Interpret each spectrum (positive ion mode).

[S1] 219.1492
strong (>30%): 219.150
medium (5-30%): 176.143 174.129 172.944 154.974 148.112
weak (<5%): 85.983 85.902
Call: Neutral losses: HNCO to 176.143, CH3NO to 174.129. C13H19N2O+; most likely C13H18N2O as [M+H]+. No structure assigned. A better scan would help confirm this. (p = 0.91). Retention 433 s.

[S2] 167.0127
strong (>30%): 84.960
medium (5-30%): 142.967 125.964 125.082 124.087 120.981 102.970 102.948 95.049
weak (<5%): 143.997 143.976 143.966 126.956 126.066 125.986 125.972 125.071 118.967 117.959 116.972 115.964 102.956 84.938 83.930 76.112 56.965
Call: Reads as inorganic or metal-containing ion. (p = 0.80). Retention 434 s.

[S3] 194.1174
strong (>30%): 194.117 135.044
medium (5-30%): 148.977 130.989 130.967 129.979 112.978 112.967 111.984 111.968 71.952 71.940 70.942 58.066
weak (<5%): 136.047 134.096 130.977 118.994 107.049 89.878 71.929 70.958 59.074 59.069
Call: Neutral losses: C3H9N to 135.044. Fragment formulas: 135.044 C8H7O2+, 58.066 C3H8N+. C11H16NO2+; most likely C11H16NO2 as [M]+. No structure assigned. Retention 435 s.

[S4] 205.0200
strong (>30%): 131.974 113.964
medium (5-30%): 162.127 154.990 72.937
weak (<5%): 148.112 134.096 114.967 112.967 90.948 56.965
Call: Reads as inorganic or metal-containing ion. (p = 0.80). Retention 436 s.

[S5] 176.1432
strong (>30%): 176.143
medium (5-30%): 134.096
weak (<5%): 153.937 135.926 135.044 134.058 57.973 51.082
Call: Neutral losses: C3H6 to 134.096. The ion is C12H18N+. A better scan would help confirm this. (p = 0.97). Retention 436 s.

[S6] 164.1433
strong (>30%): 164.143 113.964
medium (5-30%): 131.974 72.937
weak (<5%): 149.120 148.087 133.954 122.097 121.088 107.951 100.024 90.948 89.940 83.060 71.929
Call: Reads as inorganic or metal-containing ion. (p = 0.80). Retention 437 s.

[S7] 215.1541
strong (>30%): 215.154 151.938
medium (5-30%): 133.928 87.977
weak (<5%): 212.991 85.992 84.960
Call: Reads as inorganic or metal-containing ion. (p = 0.80). Retention 438 s.

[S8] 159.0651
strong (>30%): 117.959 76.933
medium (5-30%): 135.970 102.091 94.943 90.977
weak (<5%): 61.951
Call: Reads as inorganic or metal-containing ion. (p = 0.80). Retention 439 s.

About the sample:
Organism: Rattus norvegicus
MS platform: Q Exactive
Preparation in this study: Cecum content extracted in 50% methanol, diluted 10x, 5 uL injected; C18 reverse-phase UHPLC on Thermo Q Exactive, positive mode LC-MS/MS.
Sample: extract: 50% MeOH; setting: site NY; material: cecum; method: C18 reverse phase, positive mode, Q Exactive
Dataset: CMI - SEED - Cecum Metabolomics
